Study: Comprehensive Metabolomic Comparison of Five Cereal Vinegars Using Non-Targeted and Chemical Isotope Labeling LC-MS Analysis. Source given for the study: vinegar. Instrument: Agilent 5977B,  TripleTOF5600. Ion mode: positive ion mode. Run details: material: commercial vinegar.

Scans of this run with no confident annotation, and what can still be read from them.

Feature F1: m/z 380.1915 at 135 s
380.1932 <100.0> = C17H26N5O5+ precursor
362.1512 <5.9>
269.1572 <5.9>
237.1249 <24.2> = C12H17N2O3+
197.1284 <26.0> = C10H17N2O2+
164.0706 <25.7> = C9H10NO2+
156.0758 <94.8> = C6H10N3O2+
143.9508 <7.4>
138.0348 <6.4>
136.0766 <9.9> = C8H10NO+
119.0478 <7.6>
110.0716 <72.1> = C5H8N3+
86.0958 <13.6> = C5H12N+
84.0450 <8.8> = C4H6NO+
ID: Best ion formula, uncertain: C17H26N5O5+. Estimated probability 0.54.

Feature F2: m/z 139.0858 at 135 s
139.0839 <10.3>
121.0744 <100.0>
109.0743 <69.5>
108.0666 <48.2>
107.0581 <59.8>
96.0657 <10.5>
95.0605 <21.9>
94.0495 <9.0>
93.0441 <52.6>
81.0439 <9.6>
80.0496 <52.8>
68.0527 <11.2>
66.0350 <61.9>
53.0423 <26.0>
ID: Ion C7H11N2O+, likely [M+H]+ of C7H10N2O; structure open.

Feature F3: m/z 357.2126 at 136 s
242.1507 <43.0> = C11H20N3O3+
227.1033 <21.3> = C10H15N2O4+
226.1183 <26.1> = C10H16N3O3+
225.1225 <23.9> = C11H17N2O3+
214.1569 <6.4>
208.0968 <22.3> = C11H14NO3+
166.0864 <20.2> = C9H12NO2+
131.1187 <31.9> = C6H15N2O+
116.0715 <16.4> = C5H10NO2+
86.0982 <100.0>
84.0463 <15.9>
83.0623 <7.3>
70.0676 <10.2>
69.0728 <10.5>
ID: Ion C16H29N4O5+, likely [M+H]+ of C16H28N4O5; structure open. Estimated probability 0.93.
Possible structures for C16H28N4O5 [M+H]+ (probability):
- Ile-Gln-Pro, CCC(C)C(N)C(=O)NC(CCC(N)=O)C(=O)N1CCCC1C(=O)O (29%)
- Leu-Gln-Pro, CC(C)CC(N)C(=O)NC(CCC(N)=O)C(=O)N1CCCC1C(=O)O (6%)
- not listed (65%)

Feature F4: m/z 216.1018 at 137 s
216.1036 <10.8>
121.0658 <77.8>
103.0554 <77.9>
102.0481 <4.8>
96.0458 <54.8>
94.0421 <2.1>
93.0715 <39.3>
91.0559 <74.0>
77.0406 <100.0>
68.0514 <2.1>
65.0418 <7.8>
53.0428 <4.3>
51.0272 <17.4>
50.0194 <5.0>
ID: The ion is C13H14NO2+. This scan alone may not settle the call. Some main peaks are unassigned, so the spectrum may be mixed.

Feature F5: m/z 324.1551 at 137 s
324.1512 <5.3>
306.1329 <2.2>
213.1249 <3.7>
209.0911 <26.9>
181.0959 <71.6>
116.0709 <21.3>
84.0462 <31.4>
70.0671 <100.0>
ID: Ion C15H22N3O5+, likely [M+H]+ of C15H21N3O5; structure open. Some main peaks are unassigned, so the spectrum may be mixed.

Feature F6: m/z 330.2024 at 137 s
330.2043 <14.9> = C15H28N3O5+ precursor
217.1178 <100.0> = C9H17N2O4+
211.1443 <12.6> = C11H19N2O2+
199.1098 <5.9>
183.1490 <21.3> = C10H19N2O+
183.1105 <5.1>
138.0922 <4.3> = C8H12NO+
120.0679 <4.3>
116.0706 <4.8> = C5H10NO2+
86.0974 <17.2> = C5H12N+
84.0465 <4.5>
72.0837 <8.0>
70.0673 <93.1>
69.0732 <5.0>
ID: Tentatively Ile-Pro-Thr, CCC(C)C(N)C(=O)N1CCCC1C(=O)NC(C(=O)O)C(C)O or a related isomer (C15H27N3O5, [M+H]+). Class: Carboxylic acids and derivatives. Estimated probability 0.59.
Possible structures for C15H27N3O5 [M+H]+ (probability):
- Ile-Pro-Thr, CCC(C)C(N)C(=O)N1CCCC1C(=O)NC(C(=O)O)C(C)O (59%)
- Leu-Pro-Thr, CC(C)CC(N)C(=O)N1CCCC1C(=O)NC(C(=O)O)C(C)O (12%)
- not listed (29%)

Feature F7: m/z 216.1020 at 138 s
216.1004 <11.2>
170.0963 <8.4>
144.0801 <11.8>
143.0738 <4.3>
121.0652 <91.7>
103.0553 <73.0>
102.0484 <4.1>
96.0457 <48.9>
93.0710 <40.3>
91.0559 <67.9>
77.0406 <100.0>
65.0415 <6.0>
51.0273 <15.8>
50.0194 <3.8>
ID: The ion is C13H14NO2+. This scan alone may not settle the call.

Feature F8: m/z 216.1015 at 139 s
216.1025 <9.0> = C13H14NO2+ precursor
170.0955 <11.7> = C12H12N+ loss of CH2O2
154.0638 <7.3>
144.0804 <21.9> = C10H10N+ loss of C3H4O2
143.0735 <5.6>
128.0616 <5.1>
121.0653 <100.0> = C8H9O+ loss of C5H5NO
103.0547 <50.5> = C8H7+
96.0457 <39.3>
93.0715 <29.0>
91.0553 <51.8> = C7H7+
77.0408 <90.6>
65.0408 <6.2>
51.0265 <12.9>
ID: Ion C13H14NO2+, likely [M+H]+ of C13H13NO2; structure open. Estimated probability 0.77.

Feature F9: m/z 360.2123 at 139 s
261.1408 <54.4>
239.1744 <7.7> = C13H23N2O2+
217.1151 <6.4>
213.1585 <35.4> = C11H21N2O2+
185.1642 <100.0> = C10H21N2O+
148.0595 <27.9> = C5H10NO4+
130.0871 <6.7> = C6H12NO2+
130.0492 <8.1> = C5H8NO3+
86.0975 <75.7> = C5H12N+
84.0816 <5.9> = C5H10N+
84.0457 <6.7>
72.0825 <61.9>
70.0679 <7.2>
55.0576 <9.7>
ID: Tentatively Ile-Val-Glu, CCC(C)C(N)C(=O)NC(C(=O)NC(CCC(=O)O)C(=O)O)C(C)C or a related isomer (C16H29N3O6, [M+H]+). Class: Polypeptides. Estimated probability 0.51.
Possible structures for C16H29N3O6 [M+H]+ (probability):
- Leu-Val-Glu, CC(C)CC(N)C(=O)NC(C(=O)NC(CCC(=O)O)C(=O)O)C(C)C (18%)
- Ile-Val-Glu, CCC(C)C(N)C(=O)NC(C(=O)NC(CCC(=O)O)C(=O)O)C(C)C (9%)
- Val-Leu-Glu, CC(C)CC(NC(=O)C(N)C(C)C)C(=O)NC(CCC(=O)O)C(=O)O (4%)
- not listed (69%)

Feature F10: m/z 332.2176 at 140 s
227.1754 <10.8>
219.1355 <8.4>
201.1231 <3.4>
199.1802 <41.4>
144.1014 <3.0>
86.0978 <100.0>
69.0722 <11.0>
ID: Ion C15H30N3O5+, likely [M+H]+ of C15H29N3O5; structure open.

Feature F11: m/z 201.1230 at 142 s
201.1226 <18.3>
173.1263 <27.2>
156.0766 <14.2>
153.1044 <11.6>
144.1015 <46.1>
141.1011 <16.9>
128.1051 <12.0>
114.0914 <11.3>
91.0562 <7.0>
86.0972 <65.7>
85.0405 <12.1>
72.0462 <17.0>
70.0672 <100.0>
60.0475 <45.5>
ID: Ion C9H17N2O3+, likely [M+H]+ of C9H16N2O3; structure open.

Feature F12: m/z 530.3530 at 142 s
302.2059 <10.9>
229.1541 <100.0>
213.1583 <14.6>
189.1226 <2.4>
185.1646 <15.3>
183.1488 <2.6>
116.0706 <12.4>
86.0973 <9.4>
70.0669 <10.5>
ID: Small ions: 116.0706 C5H10NO2+, 86.0973 C5H12N+. No formula scored well. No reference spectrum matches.

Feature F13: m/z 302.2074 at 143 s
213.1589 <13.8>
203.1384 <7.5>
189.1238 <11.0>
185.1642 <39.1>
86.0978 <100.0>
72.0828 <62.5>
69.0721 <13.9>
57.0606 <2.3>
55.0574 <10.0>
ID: The ion is C14H28N3O4+. This scan alone may not settle the call.

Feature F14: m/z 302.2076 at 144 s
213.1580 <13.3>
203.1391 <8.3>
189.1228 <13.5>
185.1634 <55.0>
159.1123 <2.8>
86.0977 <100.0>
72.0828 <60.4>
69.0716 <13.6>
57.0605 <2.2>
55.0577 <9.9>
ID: The ion is C14H28N3O4+. This scan alone may not settle the call.

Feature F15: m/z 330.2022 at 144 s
312.1947 <9.1>
227.1052 <15.1>
217.1183 <46.1> = C9H17N2O4+
215.1377 <33.5> = C10H19N2O3+
199.1067 <8.8> = C9H15N2O3+
187.1432 <58.3> = C9H19N2O2+
152.1073 <16.4> = C9H14NO+
142.1221 <47.3> = C8H16NO+
142.0845 <6.6>
116.0714 <100.0> = C5H10NO2+
86.0980 <97.7>
74.0621 <21.3>
70.0673 <62.4>
69.0719 <13.5>
ID: Tentatively Ile-Thr-Pro, CCC(C)C(N)C(=O)NC(C(=O)N1CCCC1C(=O)O)C(C)O or a related isomer (C15H27N3O5, [M+H]+). Class: Carboxylic acids and derivatives. Estimated probability 0.52.
Possible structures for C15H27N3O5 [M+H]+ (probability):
- Ile-Thr-Pro, CCC(C)C(N)C(=O)NC(C(=O)N1CCCC1C(=O)O)C(C)O (25%)
- Leu-Thr-Pro, CC(C)CC(N)C(=O)NC(C(=O)N1CCCC1C(=O)O)C(C)O (13%)
- not listed (62%)

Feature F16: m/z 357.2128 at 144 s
242.1494 <57.9> = C11H20N3O3+
227.1012 <19.9> = C10H15N2O4+
226.1188 <25.4> = C10H16N3O3+
225.1232 <28.4> = C11H17N2O3+
214.1574 <7.4> = C15H20N+
208.0967 <42.2> = C11H14NO3+
195.1116 <6.6> = C10H15N2O2+
152.1066 <8.6> = C9H14NO+
131.1189 <55.6> = C6H15N2O+
116.0715 <19.2> = C5H10NO2+
86.0977 <100.0>
84.0457 <18.3>
83.0614 <6.0> = C4H7N2+
70.0672 <13.3>
ID: Ion C16H29N4O5+, likely [M+H]+ of C16H28N4O5; structure open. Estimated probability 0.92.
Possible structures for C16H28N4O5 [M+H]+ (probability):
- Ile-Gln-Pro, CCC(C)C(N)C(=O)NC(CCC(N)=O)C(=O)N1CCCC1C(=O)O (28%)
- Leu-Gln-Pro, CC(C)CC(N)C(=O)NC(CCC(N)=O)C(=O)N1CCCC1C(=O)O (6%)
- not listed (66%)

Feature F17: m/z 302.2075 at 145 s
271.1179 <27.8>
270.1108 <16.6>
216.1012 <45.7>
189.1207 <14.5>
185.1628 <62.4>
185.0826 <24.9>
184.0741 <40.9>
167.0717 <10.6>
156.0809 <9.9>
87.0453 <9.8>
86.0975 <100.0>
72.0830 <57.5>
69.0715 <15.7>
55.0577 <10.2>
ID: Small ions: 87.0453 C4H7O2+, 86.0975 C5H12N+. No formula scored well. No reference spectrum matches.

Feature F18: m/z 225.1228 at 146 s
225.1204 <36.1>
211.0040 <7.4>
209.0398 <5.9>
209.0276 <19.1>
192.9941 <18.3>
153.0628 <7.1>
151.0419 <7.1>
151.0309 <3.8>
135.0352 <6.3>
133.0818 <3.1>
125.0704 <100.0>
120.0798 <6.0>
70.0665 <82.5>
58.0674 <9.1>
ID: Ion C11H17N2O3+, likely [M+H]+ of C11H16N2O3; structure open.

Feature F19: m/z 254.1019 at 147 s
236.1358 <6.9>
225.1169 <7.1>
208.0908 <7.5>
183.0856 <9.6>
182.0764 <7.7>
151.0371 <6.1>
140.0342 <21.3> = C6H6NO3+
122.0235 <90.9> = C6H4NO2+
112.0396 <6.8> = C5H6NO2+
105.0703 <12.4> = C8H9+
94.0301 <100.0>
87.0450 <34.7> = C4H7O2+
73.0665 <11.9>
69.0730 <6.7>
ID: Best ion formula, uncertain: C12H16NO5+. This scan alone may not settle the call. Estimated probability 0.88.
Possible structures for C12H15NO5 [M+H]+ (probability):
- COCC(=O)NC(Cc1ccc(O)cc1)C(=O)O (11%)
- N-Lactoyl-tyrosine (N-Lac-Tyr), CC(O)C(=O)NC(Cc1ccc(O)cc1)C(=O)O (7%)
- not listed (82%)

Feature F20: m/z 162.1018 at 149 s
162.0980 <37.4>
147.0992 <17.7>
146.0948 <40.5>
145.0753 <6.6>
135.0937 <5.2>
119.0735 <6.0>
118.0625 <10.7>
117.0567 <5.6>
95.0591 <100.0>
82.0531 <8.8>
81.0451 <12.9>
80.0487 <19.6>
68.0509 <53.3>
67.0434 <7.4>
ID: The ion is C9H12N3+. Possibly formed in the source.

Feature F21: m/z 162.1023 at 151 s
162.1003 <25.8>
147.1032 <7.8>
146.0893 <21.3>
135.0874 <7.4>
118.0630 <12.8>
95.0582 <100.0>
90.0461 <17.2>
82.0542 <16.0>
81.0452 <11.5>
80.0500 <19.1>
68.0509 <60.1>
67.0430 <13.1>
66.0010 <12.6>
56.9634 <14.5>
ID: Best ion formula, uncertain: C9H12N3+. Some main peaks are unassigned, so the spectrum may be mixed.

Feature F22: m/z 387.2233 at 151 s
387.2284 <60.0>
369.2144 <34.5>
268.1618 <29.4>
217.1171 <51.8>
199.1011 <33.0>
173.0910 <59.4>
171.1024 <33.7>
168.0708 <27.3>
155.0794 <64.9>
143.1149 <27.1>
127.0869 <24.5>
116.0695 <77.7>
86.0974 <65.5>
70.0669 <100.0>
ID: Precursor loses H2O to 369.2144. Small ions: 116.0695 C5H10NO2+, 86.0974 C5H12N+. Possible markers: 86.0974 (leucine or isoleucine immonium). No formula scored well. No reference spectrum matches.

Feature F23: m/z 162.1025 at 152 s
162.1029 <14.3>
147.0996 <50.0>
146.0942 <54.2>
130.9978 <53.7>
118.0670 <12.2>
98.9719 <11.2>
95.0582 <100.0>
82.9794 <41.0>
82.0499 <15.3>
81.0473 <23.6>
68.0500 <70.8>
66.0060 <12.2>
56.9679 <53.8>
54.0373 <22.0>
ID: The ion is C9H12N3+. Possibly formed in the source. Some main peaks are unassigned, so the spectrum may be mixed.

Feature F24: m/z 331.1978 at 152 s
297.1475 <18.1>
251.1437 <9.7>
227.1385 <11.6> = C11H19N2O3+
214.1181 <16.3> = C9H16N3O3+
186.1239 <100.0> = C8H16N3O2+
169.0963 <36.8> = C8H13N2O2+
152.0704 <11.8> = C8H10NO2+
141.1021 <45.5> = C7H13N2O+
127.0867 <31.8> = C6H11N2O+
124.0764 <8.7> = C7H10NO+
98.0237 <7.4> = C4H4NO2+
87.0564 <9.4> = C3H7N2O+
72.0827 <61.3>
55.0568 <9.7>
ID: Tentatively Asn-Val-Val, CC(C)C(NC(=O)C(NC(=O)C(N)CC(N)=O)C(C)C)C(=O)O or a related isomer (C14H26N4O5, [M+H]+). Class: Polypeptides. Estimated probability 0.51.
Possible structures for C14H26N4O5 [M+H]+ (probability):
- Asn-Val-Val, CC(C)C(NC(=O)C(NC(=O)C(N)CC(N)=O)C(C)C)C(=O)O (51%)
- not listed (49%)

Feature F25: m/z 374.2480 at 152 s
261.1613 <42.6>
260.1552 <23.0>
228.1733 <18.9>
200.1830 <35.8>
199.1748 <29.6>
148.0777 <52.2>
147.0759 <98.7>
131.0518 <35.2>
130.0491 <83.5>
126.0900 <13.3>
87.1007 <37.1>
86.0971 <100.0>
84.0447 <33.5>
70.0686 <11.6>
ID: Tentatively Ile-Ile-Gln, CCC(C)C(N)C(=O)NC(C(=O)NC(CCC(N)=O)C(=O)O)C(C)CC or a related isomer (C17H32N4O5, [M+H]+). Class: Polypeptides. The selected precursor is its M+1 isotope peak. Estimated probability 0.52.

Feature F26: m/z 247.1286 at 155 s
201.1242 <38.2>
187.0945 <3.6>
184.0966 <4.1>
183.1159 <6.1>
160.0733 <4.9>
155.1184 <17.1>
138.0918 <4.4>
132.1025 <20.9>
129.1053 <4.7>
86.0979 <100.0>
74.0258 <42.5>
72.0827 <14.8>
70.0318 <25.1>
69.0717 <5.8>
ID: The ion is C10H19N2O5+. This scan alone may not settle the call.

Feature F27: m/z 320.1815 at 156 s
302.1691 <22.4> = C13H24N3O5+ loss of H2O
233.1475 <19.0>
219.1344 <44.2> = C9H19N2O4+
189.0875 <49.7> = C7H13N2O4+
173.1270 <50.5>
169.1333 <20.6> = C9H17N2O+
161.0908 <100.0>
143.0809 <51.0> = C6H11N2O2+
132.1024 <44.4> = C6H14NO2+
116.0706 <99.2> = C5H10NO2+
98.0590 <26.7> = C5H8NO+
86.0971 <64.6> = C5H12N+
74.0613 <53.7>
60.0479 <23.9>
ID: Ion C13H26N3O6+, likely [M+H]+ of C13H25N3O6; structure open. Class: Polypeptides. Estimated probability 0.97.

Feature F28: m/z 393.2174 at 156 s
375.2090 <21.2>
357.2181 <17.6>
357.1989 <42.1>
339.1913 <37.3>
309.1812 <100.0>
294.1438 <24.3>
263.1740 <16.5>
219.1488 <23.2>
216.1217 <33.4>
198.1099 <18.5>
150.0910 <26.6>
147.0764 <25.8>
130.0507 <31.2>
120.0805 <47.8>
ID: Precursor loses H2O to 375.2090, 2 H2O to 357.1989. Small ions: 130.0507 C5H8NO3+, 120.0805 C8H10N+. Possible markers: 120.0805 (phenylalanine immonium). No formula scored well. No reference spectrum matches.

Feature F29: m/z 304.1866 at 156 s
286.1069 <2.4>
230.1406 <2.3>
217.1530 <2.2>
187.1072 <11.5> = C8H15N2O3+
159.1128 <100.0> = C7H15N2O2+
132.1022 <2.1>
114.0920 <13.4> = C6H12NO+
87.0563 <8.6> = C3H7N2O+
86.0986 <7.3>
72.0828 <43.7>
70.0682 <3.0>
70.0302 <2.4>
60.0476 <9.2>
55.0585 <6.5>
ID: Best ion formula, uncertain: C13H26N3O5+. Another ion of the same compound would help confirm this. Estimated probability 0.89.
